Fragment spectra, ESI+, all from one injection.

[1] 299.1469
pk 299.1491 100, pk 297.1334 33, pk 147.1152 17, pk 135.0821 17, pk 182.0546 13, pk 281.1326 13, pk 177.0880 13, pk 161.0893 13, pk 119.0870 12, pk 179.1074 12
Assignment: No confident formula. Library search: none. tR 2.4 min.

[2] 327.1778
pk 327.1782 100 [C16H24N4NaO2+ (precursor)], pk 325.1609 20, pk 136.0746 12 [C6H8N4+•], pk 111.0793 9, pk 133.1012 8 [C10H13+ (C6H11N4NaO2 lost)], pk 165.0902 8 [C10H13O2+ (C6H11N4Na lost)], pk 199.1091 7 [C12H16NaO+ (C4H8N4O lost)], pk 109.1003 6 [C8H13+], pk 143.0822 5, pk 221.0632 5
Assignment: Best ion formula, uncertain: C16H24N4NaO2+. A better scan would help confirm this. Estimated probability 0.71. tR 2.6 min.

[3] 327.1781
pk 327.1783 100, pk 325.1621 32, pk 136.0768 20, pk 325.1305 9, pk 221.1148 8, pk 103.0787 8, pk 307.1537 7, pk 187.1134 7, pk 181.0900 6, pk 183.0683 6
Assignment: Best ion formula, uncertain: C16H24N4NaO2+. A better scan would help confirm this. tR 2.6 min.

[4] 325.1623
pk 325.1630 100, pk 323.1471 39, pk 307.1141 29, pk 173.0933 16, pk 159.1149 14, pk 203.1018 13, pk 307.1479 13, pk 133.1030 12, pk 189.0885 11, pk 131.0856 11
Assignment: Best ion formula, uncertain: C15H26NaO6+. A better scan would help confirm this. tR 2.7 min.

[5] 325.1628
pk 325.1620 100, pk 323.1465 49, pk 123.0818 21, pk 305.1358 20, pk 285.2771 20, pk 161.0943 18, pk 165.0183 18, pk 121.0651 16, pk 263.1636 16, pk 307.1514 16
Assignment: Best ion formula, uncertain: C15H26NaO6+. A better scan would help confirm this. tR 2.7 min.

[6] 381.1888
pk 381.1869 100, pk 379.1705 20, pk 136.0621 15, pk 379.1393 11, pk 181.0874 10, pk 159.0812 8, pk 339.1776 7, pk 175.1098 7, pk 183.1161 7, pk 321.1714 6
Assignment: Best ion formula, uncertain: C18H30NaO7+. A better scan would help confirm this. tR 3.0 min.

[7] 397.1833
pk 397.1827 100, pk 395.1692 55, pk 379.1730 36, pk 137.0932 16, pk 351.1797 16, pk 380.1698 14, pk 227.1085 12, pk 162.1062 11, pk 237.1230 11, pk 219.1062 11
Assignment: Best ion formula, uncertain: C18H30NaO8+. A better scan would help confirm this. tR 3.0 min.

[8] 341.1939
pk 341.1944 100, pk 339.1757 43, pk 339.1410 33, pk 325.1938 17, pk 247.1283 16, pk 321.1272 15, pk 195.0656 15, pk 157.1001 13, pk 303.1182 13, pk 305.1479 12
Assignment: No confident formula. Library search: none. tR 3.0 min.

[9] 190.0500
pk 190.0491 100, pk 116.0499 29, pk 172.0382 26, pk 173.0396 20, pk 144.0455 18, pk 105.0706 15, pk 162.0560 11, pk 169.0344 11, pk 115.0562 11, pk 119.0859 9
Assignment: C10H8NO3+; most likely C10H7NO3 as [M+H]+. No structure assigned. tR 3.0 min.

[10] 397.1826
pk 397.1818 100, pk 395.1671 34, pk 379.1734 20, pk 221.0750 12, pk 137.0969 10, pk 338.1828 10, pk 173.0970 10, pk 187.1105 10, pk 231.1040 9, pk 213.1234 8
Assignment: Best ion formula, uncertain: C18H30NaO8+. A better scan would help confirm this. tR 3.0 min.

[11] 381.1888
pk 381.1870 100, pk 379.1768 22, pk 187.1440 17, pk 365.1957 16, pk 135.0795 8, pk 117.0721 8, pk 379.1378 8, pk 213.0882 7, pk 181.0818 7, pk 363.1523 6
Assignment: Best ion formula, uncertain: C18H30NaO7+. A better scan would help confirm this. tR 3.0 min.

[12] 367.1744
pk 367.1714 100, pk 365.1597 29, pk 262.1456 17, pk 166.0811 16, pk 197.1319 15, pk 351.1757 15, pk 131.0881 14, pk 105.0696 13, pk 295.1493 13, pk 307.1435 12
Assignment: Low-mass fragments fit 105.0696 C8H9+. No confident formula. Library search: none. tR 3.0 min.

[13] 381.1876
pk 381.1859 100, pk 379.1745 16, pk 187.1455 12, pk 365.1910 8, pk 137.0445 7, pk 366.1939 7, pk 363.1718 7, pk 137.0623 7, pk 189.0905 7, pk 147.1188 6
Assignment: Best ion formula, uncertain: C18H30NaO7+. tR 3.0 min.

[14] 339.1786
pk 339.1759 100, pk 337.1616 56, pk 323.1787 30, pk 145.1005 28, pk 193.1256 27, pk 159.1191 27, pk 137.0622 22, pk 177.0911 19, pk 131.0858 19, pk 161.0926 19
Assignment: Low-mass fragments fit 145.1005 C11H13+, 131.0858 C10H11+. No confident formula. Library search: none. tR 3.1 min.

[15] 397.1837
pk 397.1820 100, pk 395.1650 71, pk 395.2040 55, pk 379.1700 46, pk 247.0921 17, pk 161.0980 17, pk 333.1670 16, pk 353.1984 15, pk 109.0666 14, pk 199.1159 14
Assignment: Best ion formula, uncertain: C18H30NaO8+. A better scan would help confirm this. tR 3.1 min.

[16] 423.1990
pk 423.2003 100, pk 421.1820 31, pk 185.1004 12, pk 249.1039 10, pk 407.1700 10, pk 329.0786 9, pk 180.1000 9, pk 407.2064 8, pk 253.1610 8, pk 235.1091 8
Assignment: Best ion formula, uncertain: C20H32NaO8+. A better scan would help confirm this. tR 3.1 min.

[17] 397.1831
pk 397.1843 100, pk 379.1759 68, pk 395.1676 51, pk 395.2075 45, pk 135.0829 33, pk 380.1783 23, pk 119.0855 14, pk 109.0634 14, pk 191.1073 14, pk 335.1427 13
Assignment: Best ion formula, uncertain: C18H30NaO8+. tR 3.2 min.

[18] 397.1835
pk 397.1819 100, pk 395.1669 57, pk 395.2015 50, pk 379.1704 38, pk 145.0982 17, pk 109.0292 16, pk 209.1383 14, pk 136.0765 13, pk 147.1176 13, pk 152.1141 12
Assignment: No confident formula. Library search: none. tR 3.2 min.

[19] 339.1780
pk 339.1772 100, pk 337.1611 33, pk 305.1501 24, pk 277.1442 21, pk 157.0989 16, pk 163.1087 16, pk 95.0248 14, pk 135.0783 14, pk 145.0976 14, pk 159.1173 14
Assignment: Low-mass fragments fit 159.1173 C12H15+. No confident formula. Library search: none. tR 3.4 min.

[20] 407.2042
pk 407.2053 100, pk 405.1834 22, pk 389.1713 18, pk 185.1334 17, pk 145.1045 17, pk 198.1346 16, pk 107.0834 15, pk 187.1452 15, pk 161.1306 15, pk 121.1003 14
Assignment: Composition C22H31O7+; not identified further. A better scan would help confirm this. tR 3.5 min.

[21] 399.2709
pk 337.2718 100 [C19H38NaO3+ (CH2O3 lost)], pk 399.2715 73 [C20H40NaO6+ (precursor)], pk 338.2740 25, pk 397.2602 19, pk 319.2642 17, pk 397.2196 9, pk 191.1058 7 [C12H15O2+], pk 149.0984 6, pk 171.1164 6 [C13H15+], pk 189.0899 6
Assignment: Best ion formula, uncertain: C20H40NaO6+. Estimated probability 0.72. tR 3.6 min.

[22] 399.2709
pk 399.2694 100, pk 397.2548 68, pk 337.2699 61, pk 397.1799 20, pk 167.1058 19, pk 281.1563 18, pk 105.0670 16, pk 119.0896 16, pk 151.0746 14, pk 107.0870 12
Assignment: Best ion formula, uncertain: C20H40NaO6+. A better scan would help confirm this. tR 3.6 min.

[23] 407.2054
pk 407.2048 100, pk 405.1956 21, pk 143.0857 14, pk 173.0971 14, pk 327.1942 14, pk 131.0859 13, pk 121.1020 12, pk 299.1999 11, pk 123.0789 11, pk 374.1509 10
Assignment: Best ion formula, uncertain: C20H32NaO7+. A better scan would help confirm this. tR 3.6 min.

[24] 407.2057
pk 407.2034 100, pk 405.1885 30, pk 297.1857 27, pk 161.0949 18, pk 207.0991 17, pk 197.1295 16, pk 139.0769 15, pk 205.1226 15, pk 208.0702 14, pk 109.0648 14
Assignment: Low-mass fragments fit 109.0648 C7H9O+. No confident formula. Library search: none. tR 3.7 min.

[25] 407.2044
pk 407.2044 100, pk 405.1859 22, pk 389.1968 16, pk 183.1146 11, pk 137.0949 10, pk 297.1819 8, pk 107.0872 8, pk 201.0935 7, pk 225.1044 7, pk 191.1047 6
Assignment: Best ion formula, uncertain: C20H32NaO7+. tR 3.7 min.

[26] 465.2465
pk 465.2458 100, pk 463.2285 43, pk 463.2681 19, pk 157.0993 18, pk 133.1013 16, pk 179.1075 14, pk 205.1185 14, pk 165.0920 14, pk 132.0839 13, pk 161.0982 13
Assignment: Best ion formula, uncertain: C23H38NaO8+. A better scan would help confirm this. tR 3.7 min.

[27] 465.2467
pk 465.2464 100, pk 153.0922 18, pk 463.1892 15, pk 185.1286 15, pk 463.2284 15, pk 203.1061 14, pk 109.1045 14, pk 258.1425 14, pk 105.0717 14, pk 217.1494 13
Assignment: Best ion formula, uncertain: C23H38NaO8+. A better scan would help confirm this. tR 3.8 min.

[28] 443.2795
pk 177.0905 100 [C11H13O2+], pk 289.2152 60 [C19H29O2+ (C8H10O3 lost)], pk 243.2085 46, pk 131.0872 38, pk 145.1022 35, pk 159.1162 33 [C12H15+], pk 205.1213 30 [C13H17O2+], pk 119.0852 28 [C9H11+], pk 197.1315 25 [C15H17+], pk 171.1138 23
Assignment: Best ion formula, uncertain: C27H39O5+. Estimated probability 0.84. tR 3.8 min.
Possible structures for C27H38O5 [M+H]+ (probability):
CC(=CCc1cc(O)cc(C)c1O)CC(=O)CC1(C)CCCC1(C)C(=O)C=CC(C)(C)O (16%)
CC(=CC(=O)CC(C)=CCc1cc(O)cc(C)c1O)CCCC(C)C(=O)C=CC(C)(C)O (5%)
CC(=CCCC1(C)CCc2cc(O)cc(C)c2O1)CCC=C(C)C(=O)C=CC(C)(C)OO (3%)
not listed (76%)

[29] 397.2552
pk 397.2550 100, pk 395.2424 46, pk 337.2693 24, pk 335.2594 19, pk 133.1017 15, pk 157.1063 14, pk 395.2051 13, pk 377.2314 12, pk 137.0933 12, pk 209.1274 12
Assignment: Low-mass fragments fit 133.1017 C10H13+. No confident formula. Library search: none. tR 3.9 min.

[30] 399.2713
pk 337.2713 100 [C19H38NaO3+ (CH2O3 lost)], pk 399.2695 56 [C20H40NaO6+ (precursor)], pk 397.2537 30, pk 338.2758 16, pk 335.2536 13 [C19H36NaO3+ (CH2O2 + H2O lost)], pk 173.0916 7, pk 267.1707 7, pk 159.1164 6 [C12H15+], pk 161.0983 6, pk 109.0622 6 [C5H10NaO+]
Assignment: Best ion formula, uncertain: C20H40NaO6+. A better scan would help confirm this. Estimated probability 0.79. tR 4.0 min.

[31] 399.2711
pk 337.2711 100 [C19H38NaO3+ (CH2O3 lost)], pk 399.2714 40 [C20H40NaO6+ (precursor)], pk 338.2765 20, pk 397.2554 12, pk 308.1420 8, pk 213.0659 7, pk 379.2467 6, pk 149.1345 5, pk 109.0990 5, pk 335.2523 5
Assignment: Best ion formula, uncertain: C20H40NaO6+. Estimated probability 0.60. tR 4.0 min.

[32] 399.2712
pk 337.2722 100 [C19H38NaO3+ (CH2O3 lost)], pk 399.2712 66 [C20H40NaO6+ (precursor)], pk 397.2566 51, pk 157.1004 16 [C12H13+], pk 335.2549 14 [C19H36NaO3+ (CH2O2 + H2O lost)], pk 338.2743 14, pk 381.2494 13, pk 131.0835 11, pk 133.0997 11, pk 379.2466 10
Assignment: Best ion formula, uncertain: C20H40NaO6+. A better scan would help confirm this. Estimated probability 0.70. tR 4.0 min.

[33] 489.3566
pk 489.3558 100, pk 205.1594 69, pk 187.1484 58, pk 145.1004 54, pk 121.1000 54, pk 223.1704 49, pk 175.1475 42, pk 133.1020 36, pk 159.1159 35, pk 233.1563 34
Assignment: Composition C30H49O5+; not identified further. A better scan would help confirm this. tR 4.2 min.

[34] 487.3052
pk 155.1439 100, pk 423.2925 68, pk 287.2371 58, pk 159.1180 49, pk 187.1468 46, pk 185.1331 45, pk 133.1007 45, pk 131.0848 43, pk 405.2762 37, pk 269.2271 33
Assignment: Composition C29H43O6+; not identified further. tR 4.7 min.

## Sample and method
Species: Atta texana
Acquired on: maXis
Setting: fungus garden layer B
Material: fungus garden
Extract: dichloromethane-methanol (2:1)
Method: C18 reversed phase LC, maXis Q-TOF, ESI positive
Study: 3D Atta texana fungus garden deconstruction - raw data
